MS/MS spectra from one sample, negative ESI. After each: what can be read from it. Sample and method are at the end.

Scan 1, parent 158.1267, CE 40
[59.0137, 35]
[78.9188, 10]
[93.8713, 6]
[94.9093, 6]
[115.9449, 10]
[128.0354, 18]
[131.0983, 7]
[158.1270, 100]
No formula scored well. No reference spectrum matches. The spectrum may be mixed. Elutes at 354 s.

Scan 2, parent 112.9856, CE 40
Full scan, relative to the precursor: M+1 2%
[51.3027, 4]
[68.9958, 100] "CF3- loss of CO2"
[M-H]- of C2HF3O2; best candidate, uncertain: Trifluoroacetic acid, O=C(O)C(F)(F)F. Class: Carboxylic acids and derivatives. A better scan would help confirm this. Estimated probability 0.59. Elutes at 354 s.
Candidates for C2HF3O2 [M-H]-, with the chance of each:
- Trifluoroacetic acid, O=C(O)C(F)(F)F, p=0.59
- 2,2-difluoro-2-hydroxyacetyl fluoride, O=C(F)C(O)(F)F, p=0.05
- 3,3,4-trifluorodioxetane, FC1OOC1(F)F, p=0.03
- none of these, p=0.33

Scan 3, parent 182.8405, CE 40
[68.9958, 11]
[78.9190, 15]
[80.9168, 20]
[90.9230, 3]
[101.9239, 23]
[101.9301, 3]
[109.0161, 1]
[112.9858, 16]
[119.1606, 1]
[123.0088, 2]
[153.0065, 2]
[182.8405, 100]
Reads as inorganic or metal-containing ion. Estimated probability 0.80. The spectrum may be mixed. Elutes at 355 s.

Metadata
MS platform: Thermo Q Exactive HF-X Orbitrap
Run type: pooled QC
Method: negative ion data-dependent MS/MS
Sample: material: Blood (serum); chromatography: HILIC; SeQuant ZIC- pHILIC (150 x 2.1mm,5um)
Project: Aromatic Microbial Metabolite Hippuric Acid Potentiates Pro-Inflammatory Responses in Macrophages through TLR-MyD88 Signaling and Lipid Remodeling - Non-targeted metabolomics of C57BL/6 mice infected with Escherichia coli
